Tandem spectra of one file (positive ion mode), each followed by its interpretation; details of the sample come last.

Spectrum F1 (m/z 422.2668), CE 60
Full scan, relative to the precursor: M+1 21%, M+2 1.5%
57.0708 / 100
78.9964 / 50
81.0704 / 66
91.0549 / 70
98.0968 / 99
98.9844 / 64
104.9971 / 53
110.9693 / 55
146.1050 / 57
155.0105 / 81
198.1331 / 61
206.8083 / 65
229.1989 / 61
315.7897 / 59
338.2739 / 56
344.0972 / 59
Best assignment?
Tentative composition C20H41NO6P+. It comes off at 6.5 min.
Peaks: 155.0105: C3H8O5P+ | 98.9844: H4O4P+ | 98.0968: C6H12N+ | 91.0549: C7H7+ | 81.0704: C6H9+ | 57.0708: C4H9+

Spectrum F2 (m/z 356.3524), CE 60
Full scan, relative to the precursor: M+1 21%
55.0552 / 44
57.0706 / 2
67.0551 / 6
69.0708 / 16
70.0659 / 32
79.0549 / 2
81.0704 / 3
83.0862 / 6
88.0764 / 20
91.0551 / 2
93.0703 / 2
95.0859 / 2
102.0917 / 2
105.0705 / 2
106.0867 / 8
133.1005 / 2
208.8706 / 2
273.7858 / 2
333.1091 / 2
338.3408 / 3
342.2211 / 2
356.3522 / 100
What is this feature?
[M+H]+ of C22H45NO2; a weak lead is n-oleyldiethanolamine, CCCCCCCCC=CCCCCCCCCN(CCO)CCO or something close to it. It comes off at 6.4 min.
Peaks: 356.3522: C22H46NO2+ precursor | 106.0867: C4H12NO2+ | 105.0705: C8H9+ | 102.0917: C5H12NO+ | 95.0859: C7H11+ | 93.0703: C7H9+ | 91.0551: C7H7+ | 88.0764: C4H10NO+ | 83.0862: C6H11+ | 81.0704: C6H9+ | 79.0549: C6H7+ | 70.0659: C4H8N+ | 69.0708: C5H9+ | 67.0551: C5H7+ | 57.0706: C4H9+ | 55.0552: C4H7+
Chance of each structure for C22H45NO2 [M+H]+: n-oleyldiethanolamine, CCCCCCCCC=CCCCCCCCCN(CCO)CCO 69% | none of these 31%

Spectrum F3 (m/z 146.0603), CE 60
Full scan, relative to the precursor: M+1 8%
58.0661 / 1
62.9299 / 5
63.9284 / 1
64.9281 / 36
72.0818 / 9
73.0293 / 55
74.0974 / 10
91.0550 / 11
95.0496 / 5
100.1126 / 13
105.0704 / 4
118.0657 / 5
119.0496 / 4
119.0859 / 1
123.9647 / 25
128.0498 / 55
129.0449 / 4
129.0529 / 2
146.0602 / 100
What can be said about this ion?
The ion is C9H8NO+. It comes off at 6.7 min.

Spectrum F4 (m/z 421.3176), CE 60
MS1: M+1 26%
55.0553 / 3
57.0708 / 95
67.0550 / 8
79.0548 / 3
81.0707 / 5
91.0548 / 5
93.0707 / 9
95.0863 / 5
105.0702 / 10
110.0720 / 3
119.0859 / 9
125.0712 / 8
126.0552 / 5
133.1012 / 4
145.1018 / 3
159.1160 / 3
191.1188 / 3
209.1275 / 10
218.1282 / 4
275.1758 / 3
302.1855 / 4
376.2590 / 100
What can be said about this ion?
Tentative composition C23H41N4O3+. It comes off at 6.0 min.

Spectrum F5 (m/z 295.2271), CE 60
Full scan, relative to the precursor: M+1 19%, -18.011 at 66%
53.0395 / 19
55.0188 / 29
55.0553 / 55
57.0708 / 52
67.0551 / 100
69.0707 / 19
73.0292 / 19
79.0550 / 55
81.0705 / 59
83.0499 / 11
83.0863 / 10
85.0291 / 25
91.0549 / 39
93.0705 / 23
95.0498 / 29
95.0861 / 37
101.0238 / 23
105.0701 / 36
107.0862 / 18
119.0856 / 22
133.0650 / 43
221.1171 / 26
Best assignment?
Likely formula C18H30O3 ([M+H]+, ion C18H31O3+). It comes off at 6.2 min.
Peaks: 133.0650: C9H9O+ | 119.0856: C9H11+ | 107.0862: C8H11+ | 105.0701: C8H9+ | 101.0238: C4H5O3+ | 95.0861: C7H11+ | 95.0498: C6H7O+ | 93.0705: C7H9+ | 91.0549: C7H7+ | 85.0291: C4H5O2+ | 83.0863: C6H11+ | 83.0499: C5H7O+ | 81.0705: C6H9+ | 79.0550: C6H7+ | 73.0292: C3H5O2+ | 69.0707: C5H9+ | 67.0551: C5H7+ | 57.0708: C4H9+ | 55.0553: C4H7+ | 55.0188: C3H3O+ | 53.0395: C4H5+

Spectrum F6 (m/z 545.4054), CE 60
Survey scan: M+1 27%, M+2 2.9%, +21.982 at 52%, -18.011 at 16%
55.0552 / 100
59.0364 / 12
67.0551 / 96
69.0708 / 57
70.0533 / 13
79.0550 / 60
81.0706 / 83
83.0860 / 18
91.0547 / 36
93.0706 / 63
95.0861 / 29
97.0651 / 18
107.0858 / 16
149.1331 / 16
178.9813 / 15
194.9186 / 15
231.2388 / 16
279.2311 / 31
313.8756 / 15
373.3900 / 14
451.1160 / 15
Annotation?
Small ions: 149.1331 C11H17+, 107.0858 C8H11+, 97.0651 C6H9O+, 95.0861 C7H11+, 93.0706 C7H9+, 91.0547 C7H7+, 83.0860 C6H11+, 81.0706 C6H9+, 79.0550 C6H7+, 67.0551 C5H7+. Often a marker: 91.0547 (benzyl or tropylium); isomers are possible. It comes off at 7.6 min.

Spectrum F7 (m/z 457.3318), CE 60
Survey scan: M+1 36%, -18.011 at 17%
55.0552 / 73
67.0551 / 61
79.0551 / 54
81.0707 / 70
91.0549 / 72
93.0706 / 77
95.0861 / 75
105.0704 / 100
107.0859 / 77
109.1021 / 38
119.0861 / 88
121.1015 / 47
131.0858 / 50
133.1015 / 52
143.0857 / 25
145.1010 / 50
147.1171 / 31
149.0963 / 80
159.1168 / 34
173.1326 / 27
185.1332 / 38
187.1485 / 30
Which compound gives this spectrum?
Likely formula C29H44O4 ([M+H]+, ion C29H45O4+). It comes off at 7.8 min.
Peaks: 187.1485: C14H19+ | 185.1332: C14H17+ | 173.1326: C13H17+ | 159.1168: C12H15+ | 149.0963: C10H13O+ | 147.1171: C11H15+ | 143.0857: C11H11+ | 133.1015: C10H13+ | 131.0858: C10H11+ | 121.1015: C9H13+ | 119.0861: C9H11+ | 109.1021: C8H13+ | 107.0859: C8H11+ | 105.0704: C8H9+ | 95.0861: C7H11+ | 93.0706: C7H9+ | 91.0549: C7H7+ | 81.0707: C6H9+ | 79.0551: C6H7+ | 67.0551: C5H7+ | 55.0552: C4H7+
Chance of each structure for C29H44O4 [M+H]+: 30-Norhederagenin, C=C1CCC2(C(=O)O)CCC3(C)C(=CCC4C5(C)CCC(O)C(C)(CO)C5CCC43C)C2C1 9% | CC1=C2C3=CCC4C5(C)CC(O)C(O)C(C)C5CCC4(C)C3(C)CCC2(C(=O)O)CCC1C 4% | none of these 87%

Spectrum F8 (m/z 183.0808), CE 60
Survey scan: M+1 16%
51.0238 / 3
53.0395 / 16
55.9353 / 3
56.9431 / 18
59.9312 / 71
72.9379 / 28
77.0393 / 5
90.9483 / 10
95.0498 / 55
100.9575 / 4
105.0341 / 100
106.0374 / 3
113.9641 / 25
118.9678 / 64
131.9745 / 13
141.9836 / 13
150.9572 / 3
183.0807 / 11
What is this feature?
Likely Benzophenone, O=C(c1ccccc1)c1ccccc1 (C13H10O, [M+H]+). Some main peaks are unassigned, so the spectrum may be mixed. It comes off at 7.7 min.

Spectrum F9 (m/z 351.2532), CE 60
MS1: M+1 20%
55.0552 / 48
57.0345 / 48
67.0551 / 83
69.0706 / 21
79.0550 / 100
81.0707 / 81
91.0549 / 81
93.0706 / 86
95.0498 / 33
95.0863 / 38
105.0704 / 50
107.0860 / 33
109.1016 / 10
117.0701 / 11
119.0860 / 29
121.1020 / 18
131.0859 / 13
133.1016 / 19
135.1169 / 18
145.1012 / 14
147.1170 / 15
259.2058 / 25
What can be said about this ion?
Likely formula C21H34O4 ([M+H]+, ion C21H35O4+). Class: Fatty Acyls. It comes off at 6.8 min.
Peaks: 147.1170: C11H15+ | 145.1012: C11H13+ | 135.1169: C10H15+ | 133.1016: C10H13+ | 131.0859: C10H11+ | 121.1020: C9H13+ | 119.0860: C9H11+ | 117.0701: C9H9+ | 109.1016: C8H13+ | 107.0860: C8H11+ | 105.0704: C8H9+ | 95.0863: C7H11+ | 95.0498: C6H7O+ | 93.0706: C7H9+ | 91.0549: C7H7+ | 81.0707: C6H9+ | 79.0550: C6H7+ | 69.0706: C5H9+ | 67.0551: C5H7+ | 57.0345: C3H5O+ | 55.0552: C4H7+

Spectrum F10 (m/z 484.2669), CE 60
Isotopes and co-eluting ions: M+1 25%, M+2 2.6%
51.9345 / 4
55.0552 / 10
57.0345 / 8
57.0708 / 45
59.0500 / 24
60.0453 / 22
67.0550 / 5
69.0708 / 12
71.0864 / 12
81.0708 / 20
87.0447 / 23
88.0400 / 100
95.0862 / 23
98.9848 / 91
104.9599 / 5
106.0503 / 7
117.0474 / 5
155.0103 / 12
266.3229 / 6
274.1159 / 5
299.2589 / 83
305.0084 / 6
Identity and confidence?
A weak lead: LPS 15:0, C21H42NO9P, [M+H]+. It comes off at 7.1 min.
Peaks: 299.2589: C18H35O3+ | 155.0103: C3H8O5P+ | 106.0503: C3H8NO3+ | 98.9848: H4O4P+ | 95.0862: C7H11+ | 88.0400: C3H6NO2+ | 87.0447: C4H7O2+ | 81.0708: C6H9+ | 71.0864: C5H11+ | 69.0708: C5H9+ | 67.0550: C5H7+ | 60.0453: C2H6NO+ | 59.0500: C3H7O+ | 57.0708: C4H9+ | 57.0345: C3H5O+ | 55.0552: C4H7+

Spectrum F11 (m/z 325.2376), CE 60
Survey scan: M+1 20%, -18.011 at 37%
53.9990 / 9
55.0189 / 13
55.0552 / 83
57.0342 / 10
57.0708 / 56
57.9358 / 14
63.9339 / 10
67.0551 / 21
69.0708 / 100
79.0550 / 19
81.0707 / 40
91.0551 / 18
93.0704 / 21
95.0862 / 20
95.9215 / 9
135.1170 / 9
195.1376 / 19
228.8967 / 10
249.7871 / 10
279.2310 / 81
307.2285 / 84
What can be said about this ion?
Likely formula C19H32O4 ([M+H]+, ion C19H33O4+). It comes off at 6.6 min.
Peaks: 307.2285: C19H31O3+ (H2O lost) | 135.1170: C10H15+ | 95.0862: C7H11+ | 93.0704: C7H9+ | 91.0551: C7H7+ | 81.0707: C6H9+ | 79.0550: C6H7+ | 69.0708: C5H9+ | 67.0551: C5H7+ | 57.0708: C4H9+ | 57.0342: C3H5O+ | 55.0552: C4H7+ | 55.0189: C3H3O+

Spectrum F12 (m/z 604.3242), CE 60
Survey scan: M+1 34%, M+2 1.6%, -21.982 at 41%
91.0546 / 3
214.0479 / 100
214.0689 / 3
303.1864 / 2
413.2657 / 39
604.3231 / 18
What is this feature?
Tentative composition C34H47NNaO7+. It comes off at 6.8 min.
Peaks: 604.3231: C34H47NNaO7+ precursor | 214.0479: C10H9NNaO3+
Chance of each structure for C34H47NO7 [M+Na]+: CC(CCC(=O)O)C1CCC2C3C(O)CC4CC(OC(=O)CC5C(=O)Nc6ccccc65)CCC4(C)C3CC(O)C12C (in silico) 23% | none of these 77%

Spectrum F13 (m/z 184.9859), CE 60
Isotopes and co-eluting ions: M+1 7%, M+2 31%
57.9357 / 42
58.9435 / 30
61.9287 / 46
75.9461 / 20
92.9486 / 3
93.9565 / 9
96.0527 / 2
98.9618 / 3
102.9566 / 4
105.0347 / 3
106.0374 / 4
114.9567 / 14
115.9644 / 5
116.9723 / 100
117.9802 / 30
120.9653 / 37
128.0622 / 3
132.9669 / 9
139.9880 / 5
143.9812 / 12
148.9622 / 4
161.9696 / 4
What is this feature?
Likely inorganic or metal-containing ion. It comes off at 7.6 min.

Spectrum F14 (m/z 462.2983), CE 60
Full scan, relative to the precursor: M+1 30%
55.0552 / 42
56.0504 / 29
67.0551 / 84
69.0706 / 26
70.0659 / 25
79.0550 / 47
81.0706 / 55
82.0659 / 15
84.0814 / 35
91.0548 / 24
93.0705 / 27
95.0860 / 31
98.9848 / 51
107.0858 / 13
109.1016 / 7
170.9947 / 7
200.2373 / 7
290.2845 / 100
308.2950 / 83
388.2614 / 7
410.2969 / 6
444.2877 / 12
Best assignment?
The ion is C23H45NO6P+. Class: Glycerophospholipids. It comes off at 7.1 min.
Peaks: 109.1016: C8H13+ | 107.0858: C8H11+ | 98.9848: H4O4P+ | 95.0860: C7H11+ | 93.0705: C7H9+ | 91.0548: C7H7+ | 84.0814: C5H10N+ | 82.0659: C5H8N+ | 81.0706: C6H9+ | 79.0550: C6H7+ | 70.0659: C4H8N+ | 69.0706: C5H9+ | 67.0551: C5H7+ | 56.0504: C3H6N+ | 55.0552: C4H7+

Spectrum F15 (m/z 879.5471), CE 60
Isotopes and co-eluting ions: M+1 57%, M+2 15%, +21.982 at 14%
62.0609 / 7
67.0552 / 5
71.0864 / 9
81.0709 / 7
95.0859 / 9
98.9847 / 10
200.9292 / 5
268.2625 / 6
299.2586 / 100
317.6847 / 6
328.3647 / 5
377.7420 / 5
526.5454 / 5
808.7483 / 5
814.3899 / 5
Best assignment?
Small ions: 95.0859 C7H11+, 71.0864 C5H11+, 62.0609 C2H8NO+. It comes off at 6.6 min.

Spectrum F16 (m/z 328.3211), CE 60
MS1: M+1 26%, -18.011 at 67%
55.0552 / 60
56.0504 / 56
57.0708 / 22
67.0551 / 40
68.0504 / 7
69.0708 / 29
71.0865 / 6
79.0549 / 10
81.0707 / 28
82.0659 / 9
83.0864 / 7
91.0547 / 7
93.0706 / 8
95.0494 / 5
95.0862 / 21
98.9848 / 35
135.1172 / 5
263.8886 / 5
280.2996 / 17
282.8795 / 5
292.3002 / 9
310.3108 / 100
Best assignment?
Likely formula C20H41NO2 ([M+H]+, ion C20H42NO2+). Class: Organooxygen compounds. It comes off at 6.5 min.
Peaks: 135.1172: C10H15+ | 95.0862: C7H11+ | 95.0494: C6H7O+ | 93.0706: C7H9+ | 91.0547: C7H7+ | 83.0864: C6H11+ | 82.0659: C5H8N+ | 81.0707: C6H9+ | 79.0549: C6H7+ | 71.0865: C5H11+ | 69.0708: C5H9+ | 68.0504: C4H6N+ | 67.0551: C5H7+ | 57.0708: C4H9+ | 56.0504: C3H6N+ | 55.0552: C4H7+

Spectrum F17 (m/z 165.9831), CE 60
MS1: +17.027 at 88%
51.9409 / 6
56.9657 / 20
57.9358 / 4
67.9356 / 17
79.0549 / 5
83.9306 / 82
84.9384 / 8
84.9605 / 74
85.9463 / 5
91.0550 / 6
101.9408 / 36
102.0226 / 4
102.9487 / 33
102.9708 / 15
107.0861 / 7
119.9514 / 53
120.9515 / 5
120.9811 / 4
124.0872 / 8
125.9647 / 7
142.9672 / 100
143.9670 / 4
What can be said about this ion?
Likely inorganic or metal-containing ion. It comes off at 6.8 min.

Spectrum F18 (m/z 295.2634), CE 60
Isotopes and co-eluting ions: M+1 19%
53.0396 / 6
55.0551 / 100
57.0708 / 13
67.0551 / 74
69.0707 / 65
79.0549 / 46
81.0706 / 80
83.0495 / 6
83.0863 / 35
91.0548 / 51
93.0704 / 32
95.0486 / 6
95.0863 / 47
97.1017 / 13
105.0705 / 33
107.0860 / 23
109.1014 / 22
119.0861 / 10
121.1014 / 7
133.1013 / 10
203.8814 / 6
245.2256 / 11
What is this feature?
A weak lead: FA 18:1;O methyl ester, C19H36O3, [M+H-H2O]+. It comes off at 7.7 min.
Peaks: 133.1013: C10H13+ | 121.1014: C9H13+ | 119.0861: C9H11+ | 109.1014: C8H13+ | 107.0860: C8H11+ | 105.0705: C8H9+ | 97.1017: C7H13+ | 95.0863: C7H11+ | 93.0704: C7H9+ | 91.0548: C7H7+ | 83.0863: C6H11+ | 83.0495: C5H7O+ | 81.0706: C6H9+ | 79.0549: C6H7+ | 69.0707: C5H9+ | 67.0551: C5H7+ | 57.0708: C4H9+ | 55.0551: C4H7+ | 53.0396: C4H5+

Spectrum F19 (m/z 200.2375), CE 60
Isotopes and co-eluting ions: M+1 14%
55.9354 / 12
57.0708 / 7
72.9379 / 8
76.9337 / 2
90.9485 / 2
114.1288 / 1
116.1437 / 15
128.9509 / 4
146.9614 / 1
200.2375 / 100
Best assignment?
The ion is C13H30N+. It comes off at 6.2 min.

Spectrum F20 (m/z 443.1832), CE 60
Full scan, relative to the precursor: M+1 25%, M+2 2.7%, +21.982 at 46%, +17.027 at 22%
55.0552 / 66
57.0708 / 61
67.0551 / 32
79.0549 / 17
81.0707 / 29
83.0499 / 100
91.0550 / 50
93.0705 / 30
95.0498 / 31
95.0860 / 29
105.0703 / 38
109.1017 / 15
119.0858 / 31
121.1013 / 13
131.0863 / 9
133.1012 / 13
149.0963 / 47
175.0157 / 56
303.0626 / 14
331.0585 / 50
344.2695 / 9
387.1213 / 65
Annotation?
Neutral losses: C4H8 to 387.1213. Small ions: 131.0863 C10H11+, 121.1013 C9H13+, 119.0858 C9H11+, 109.1017 C8H13+, 105.0703 C8H9+, 95.0860 C7H11+, 95.0498 C6H7O+, 93.0705 C7H9+, 91.0550 C7H7+, 83.0499 C5H7O+, 81.0707 C6H9+, 79.0549 C6H7+, 67.0551 C5H7+. Often a marker: 91.0550 (benzyl or tropylium); isomers are possible. It comes off at 7.6 min.

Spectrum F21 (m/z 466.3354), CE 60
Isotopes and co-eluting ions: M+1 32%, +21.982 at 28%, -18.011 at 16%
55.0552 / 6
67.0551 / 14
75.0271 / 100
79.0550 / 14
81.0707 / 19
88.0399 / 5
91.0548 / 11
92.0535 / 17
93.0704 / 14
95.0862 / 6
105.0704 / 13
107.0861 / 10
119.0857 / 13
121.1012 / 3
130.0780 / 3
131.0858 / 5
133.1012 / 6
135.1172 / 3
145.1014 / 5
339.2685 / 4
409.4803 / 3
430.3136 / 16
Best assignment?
[M+H]+ of C27H47NO3S; a weak lead is CSCCNC(=O)CCC(C)C1CCC2C3CCC4CC(O)CCC4(C)C3CC(O)C12C or something close to it. Class: Steroids and steroid derivatives. It comes off at 7.2 min.
Peaks: 145.1014: C11H13+ | 133.1012: C10H13+ | 131.0858: C10H11+ | 119.0857: C9H11+ | 107.0861: C8H11+ | 105.0704: C8H9+ | 95.0862: C7H11+ | 93.0704: C7H9+ | 92.0535: C3H10NS+ | 91.0548: C7H7+ | 88.0399: C3H6NO2+ | 81.0707: C6H9+ | 79.0550: C6H7+ | 75.0271: C3H7S+ | 67.0551: C5H7+ | 55.0552: C4H7+
Chance of each structure for C27H47NO3S [M+H]+: CSCCNC(=O)CCC(C)C1CCC2C3CCC4CC(O)CCC4(C)C3CC(O)C12C 49% | CSCCNC(=O)CCC(C)C1CCC2C3C(O)CC4CC(O)CCC4(C)C3CCC12C 7% | CSCCNC(=O)CCC(C)C1CCC2C3C(O)CC4CCCCC4(C)C3CC(O)C12C (in silico) 4% | none of these 40%

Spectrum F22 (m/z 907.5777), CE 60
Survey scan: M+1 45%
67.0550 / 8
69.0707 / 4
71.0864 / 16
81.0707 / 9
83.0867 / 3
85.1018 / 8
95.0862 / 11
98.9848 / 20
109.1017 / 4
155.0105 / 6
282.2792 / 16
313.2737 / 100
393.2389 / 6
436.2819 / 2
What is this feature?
Tentative composition C42H89N2O14P2+. It comes off at 7.2 min.

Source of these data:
Instrument: Thermo Q Exactive Orbitrap
Preparation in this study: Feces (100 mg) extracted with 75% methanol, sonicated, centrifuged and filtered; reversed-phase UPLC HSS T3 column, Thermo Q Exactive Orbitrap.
Run type: pooled QC
This injection: material: Feces; chromatography: Reversed phase; ACQUITY UPLC HSS T3 (100 x 2.1mm, 1.8um); duration: 2 weeks
Data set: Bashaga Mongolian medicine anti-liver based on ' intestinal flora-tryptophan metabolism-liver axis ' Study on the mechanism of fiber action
